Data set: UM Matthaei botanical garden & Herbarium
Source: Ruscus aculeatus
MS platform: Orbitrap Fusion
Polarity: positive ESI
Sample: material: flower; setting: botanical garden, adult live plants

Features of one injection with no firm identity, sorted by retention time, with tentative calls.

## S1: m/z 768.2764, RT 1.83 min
56.0503 (117, C3H6N+), 85.0289 (277, C4H5O2+), 97.0288 (70, C5H5O2+), 102.0552 (999, C4H8NO2+), 127.0390 (241, C6H7O3+), 145.0494 (452, C6H9O4+), 163.0599 (169, C6H11O5+), 271.0800 (44), 289.0912 (86, C12H17O8+), 325.1124 (114, C12H21O10+)
Call: Tentative composition C28H50NO23+.

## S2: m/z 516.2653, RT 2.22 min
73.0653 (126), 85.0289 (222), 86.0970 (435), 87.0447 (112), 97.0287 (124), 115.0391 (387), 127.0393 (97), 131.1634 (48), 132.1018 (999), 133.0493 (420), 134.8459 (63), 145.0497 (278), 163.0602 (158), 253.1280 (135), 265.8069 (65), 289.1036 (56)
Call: Small ions: 163.0602 C6H11O5+, 145.0497 C6H9O4+, 132.1018 C6H14NO2+, 127.0393 C6H7O3+, 115.0391 C5H7O3+, 97.0287 C5H5O2+, 85.0289 C4H5O2+, 73.0653 C4H9O+. Commonly read as 163.0602 (hexose oxonium), though other structures fit. No formula scored well. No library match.

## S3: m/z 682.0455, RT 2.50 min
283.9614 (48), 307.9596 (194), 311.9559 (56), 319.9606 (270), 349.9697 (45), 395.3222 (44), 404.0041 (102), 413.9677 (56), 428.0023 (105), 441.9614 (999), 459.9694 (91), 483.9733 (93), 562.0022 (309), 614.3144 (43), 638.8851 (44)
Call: Reads as inorganic or metal-containing ion.

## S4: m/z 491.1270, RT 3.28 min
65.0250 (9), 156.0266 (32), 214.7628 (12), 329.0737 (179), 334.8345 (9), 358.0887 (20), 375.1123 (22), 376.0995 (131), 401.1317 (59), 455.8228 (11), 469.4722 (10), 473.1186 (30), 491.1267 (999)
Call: Losses from the precursor: C6H10O5 to 329.0737. Candidate ion formulas, none certain: C20H24N2NaO11+ 0.88. The first would be C20H24N2O11 as [M+Na]+. Under C20H24N2NaO11+: main product ions: 473.1186 C20H22N2NaO10+, 401.1317 C18H22N2NaO7+, 376.0995 C16H19NNaO8+, 329.0737 C14H14N2NaO6+, 156.0266 C4H7NNaO4+. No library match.

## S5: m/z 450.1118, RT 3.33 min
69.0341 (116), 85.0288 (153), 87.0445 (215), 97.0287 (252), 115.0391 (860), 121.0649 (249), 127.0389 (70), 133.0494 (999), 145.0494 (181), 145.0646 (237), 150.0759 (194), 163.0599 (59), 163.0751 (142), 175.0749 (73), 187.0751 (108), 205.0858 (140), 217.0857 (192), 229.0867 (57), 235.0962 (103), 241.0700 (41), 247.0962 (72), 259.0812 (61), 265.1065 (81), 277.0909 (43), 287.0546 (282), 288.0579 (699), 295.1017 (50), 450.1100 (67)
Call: Candidate ion formulas, none certain: C23H20N3O5S+ 0.71. The first would be C23H19N3O5S as [M+H]+. Under C23H20N3O5S+: fragments: 247.0962 C14H15O4+, 235.0962 C13H15O4+, 229.0867 C14H13O3+, 217.0857 C13H13O3+, 205.0858 C12H13O3+, 187.0751 C12H11O2+, 175.0749 C11H11O2+, 163.0751 C10H11O2+, 163.0599 C6H11O5+, 145.0646 C10H9O+, 145.0494 C6H9O4+, 133.0494 C5H9O4+, 127.0389 C6H7O3+, 121.0649 C8H9O+, 115.0391 C5H7O3+, 97.0287 C5H5O2+, 87.0445 C4H7O2+, 85.0288 C4H5O2+, 69.0341 C4H5O+. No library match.

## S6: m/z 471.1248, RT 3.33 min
111.8781 (59), 126.8846 (60), 126.9108 (56), 202.0271 (63), 216.8753 (60), 309.0370 (999, C12H14KO7+), 339.0747 (228), 357.0858 (257), 471.1246 (569, precursor)
Call: [M+K]+ of C19H28O11; a weak lead is osmanthuside H, OCC1(O)COC(OCC2OC(OCCc3ccc(O)cc3)C(O)C(O)C2O)C1O or something close to it. This ion alone may not settle the call.

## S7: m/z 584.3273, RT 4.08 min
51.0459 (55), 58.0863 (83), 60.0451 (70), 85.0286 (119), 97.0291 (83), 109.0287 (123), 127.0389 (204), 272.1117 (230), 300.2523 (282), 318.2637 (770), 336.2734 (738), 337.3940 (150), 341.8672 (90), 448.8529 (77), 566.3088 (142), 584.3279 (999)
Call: Tentative composition C26H50NO13+. This ion alone may not settle the call.

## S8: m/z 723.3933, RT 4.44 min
73.0290 (69, C3H5O2+), 85.0289 (92, C4H5O2+), 97.0287 (44, C5H5O2+), 113.0599 (51, C6H9O2+), 127.0390 (42, C6H7O3+), 251.1790 (335, C19H23+), 269.1896 (999, C19H25O+), 287.2003 (231, C19H27O2+), 393.2783 (72, C27H37O2+), 411.2885 (72, C27H39O3+), 419.2421 (190, C24H35O6+), 561.3410 (86, C32H49O8+)
Call: C38H59O13+; most likely C38H58O13 as [M+H]+. No structure assigned. Class: Steroids and steroid derivatives.

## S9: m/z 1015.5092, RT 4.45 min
71.0497 (219, C4H7O+), 83.0495 (59, C5H7O+), 85.0289 (777, C4H5O2+), 97.0289 (71, C5H5O2+), 111.0442 (96, C6H7O2+), 115.0393 (66, C5H7O3+), 129.0548 (425, C6H9O3+), 139.0748 (48, C8H11O2+), 145.0492 (69, C6H9O4+), 147.0655 (121, C6H11O4+), 165.0909 (126, C10H13O2+), 225.0744 (67), 239.0905 (79), 241.1967 (73), 243.0861 (55, C11H15O6+), 251.1792 (378, C19H23+), 265.0323 (49), 269.1893 (999, C19H25O+), 287.2005 (434, C19H27O2+), 393.2786 (120, C27H37O2+), 411.2878 (223), 419.2442 (52, C24H35O6+), 429.3020 (143), 512.9605 (62), 561.3419 (81, C32H49O8+), 707.3929 (70), 745.7915 (79)
Call: C50H79O21+; most likely C50H78O21 as [M+H]+. No structure assigned. Class: Steroids and steroid derivatives.

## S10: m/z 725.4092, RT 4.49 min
73.0290 (71, C3H5O2+), 85.0289 (73, C4H5O2+), 109.0648 (43, C7H9O+), 115.0754 (53, C6H11O2+), 167.1066 (78, C10H15O2+), 251.1791 (312, C19H23+), 269.1896 (999, C19H25O+), 287.2002 (251, C19H27O2+), 395.2952 (56, C27H39O2+), 401.2345 (50), 413.3029 (57), 419.2419 (219, C24H35O6+), 563.3568 (176, C32H51O8+)
Call: [M+H]+ of C38H60O13; a weak lead is CC1CCC2(OC1)OC1CC3C4CC=C5CC(O)CC(OC6OCC(O)C(O)C6OC6OC(CO)C(O)C(O)C6O)C5(C)C4CCC3(C)C1C2C or something close to it. Class: Steroids and steroid derivatives.

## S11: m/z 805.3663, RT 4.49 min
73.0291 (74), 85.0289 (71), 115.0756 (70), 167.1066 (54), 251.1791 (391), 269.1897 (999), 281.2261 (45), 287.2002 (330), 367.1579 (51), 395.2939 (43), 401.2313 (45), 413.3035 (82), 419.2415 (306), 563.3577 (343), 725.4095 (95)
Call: Small ions: 115.0756 C6H11O2+, 85.0289 C4H5O2+. No formula scored well. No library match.

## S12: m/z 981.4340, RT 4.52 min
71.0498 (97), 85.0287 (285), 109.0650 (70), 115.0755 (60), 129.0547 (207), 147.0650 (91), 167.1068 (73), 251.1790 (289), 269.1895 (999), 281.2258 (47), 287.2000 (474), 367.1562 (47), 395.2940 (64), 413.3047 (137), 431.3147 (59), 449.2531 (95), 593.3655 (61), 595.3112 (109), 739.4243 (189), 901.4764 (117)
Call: Losses from the precursor: SO3 to 901.4764. Small ions: 167.1068 C10H15O2+, 129.0547 C6H9O3+, 115.0755 C6H11O2+, 109.0650 C7H9O+, 85.0287 C4H5O2+. No formula scored well. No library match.

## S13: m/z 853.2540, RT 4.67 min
129.0539 (97, C6H9O3+), 241.1951 (58, C18H25+), 243.0644 (86, C14H11O4+), 251.1789 (161, C19H23+), 255.0653 (100, C15H11O4+), 269.1893 (354, C19H25O+), 271.0589 (169), 283.0594 (518, C16H11O5+), 391.0792 (70), 393.0975 (70, C22H17O7+), 395.2958 (51), 409.0912 (999, C22H17O8+), 413.3039 (346), 419.1115 (350, C24H19O7+), 421.0916 (173, C23H17O8+), 445.1136 (72, C22H21O10+), 451.1035 (212, C24H19O9+), 475.1042 (61, C26H19O9+), 501.1176 (66, C28H21O9+), 519.1285 (156, C28H23O10+), 527.1320 (107), 537.1406 (215, C28H25O11+), 545.1461 (108, C30H25O10+), 553.1314 (57), 555.1482 (61, C28H27O12+), 571.1445 (579, C28H27O13+), 691.4030 (114), 699.1954 (69)
Call: Tentative composition C42H45O19+.

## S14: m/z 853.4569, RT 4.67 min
129.0540 (161, C6H9O3+), 167.1066 (97, C10H15O2+), 241.1945 (128, C18H25+), 243.0642 (84), 251.1786 (245), 269.1892 (517, C19H25O+), 271.0599 (204, C15H11O5+), 283.0595 (623, C16H11O5+), 285.0766 (74, C16H13O5+), 391.0788 (97), 393.0978 (78, C22H17O7+), 409.0910 (999, C22H17O8+), 413.3049 (365, C27H41O3+), 419.1120 (328, C24H19O7+), 421.0928 (177, C23H17O8+), 445.1078 (91, C29H17O5+), 451.1030 (234, C24H19O9+), 501.1163 (94), 519.1274 (171), 527.1328 (176), 537.1366 (240), 545.1421 (160), 553.1352 (70), 569.1432 (69), 571.1449 (576), 691.4025 (248), 752.1398 (72), 853.4570 (111, precursor)
Call: Tentative composition C44H69O16+. Class: Steroids and steroid derivatives.

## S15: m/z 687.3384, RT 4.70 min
90.9241 (37), 98.9588 (41), 129.1384 (39, C7H17N2+), 147.0443 (72, C9H7O2+), 161.8971 (37), 177.0549 (151, C10H9O3+), 202.8279 (35), 204.1015 (255, C12H14NO2+), 220.0962 (313, C12H14NO3+), 233.1285 (53, C13H17N2O2+), 234.1124 (169, C13H16NO3+), 271.8223 (38), 275.1748 (331, C16H23N2O2+), 291.1695 (326, C16H23N2O3+), 305.1855 (333, C17H25N2O3+), 365.3029 (39), 507.2978 (46, C29H39N4O4+), 511.2934 (138), 519.4662 (44), 523.2928 (62, C29H39N4O5+), 525.3084 (286, C29H41N4O5+), 541.2997 (190), 687.3381 (999, precursor)
Call: C38H47N4O8+; most likely C38H46N4O8 as [M+H]+. No structure assigned. Class: Cinnamic acids and derivatives.
Chance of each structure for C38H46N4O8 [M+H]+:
- COc1cc(C=CC(=O)NCCCN(CCCCNCCCNC(=O)C=Cc2ccc(O)c(O)c2)C(=O)C=Cc2ccc(O)cc2)ccc1O (in silico) (0.05)
- COc1cc(C=CC(=O)NCCCNCCCCN(CCCNC(=O)C=Cc2ccc(O)c(O)c2)C(=O)C=Cc2ccc(O)cc2)ccc1O (in silico) (0.05)
- COc1cc(C=CC(=O)NCCCNCCCCN(CCCNC(=O)C=Cc2ccc(O)cc2)C(=O)C=Cc2ccc(O)c(O)c2)ccc1O (in silico) (0.04)
- not listed (0.86)
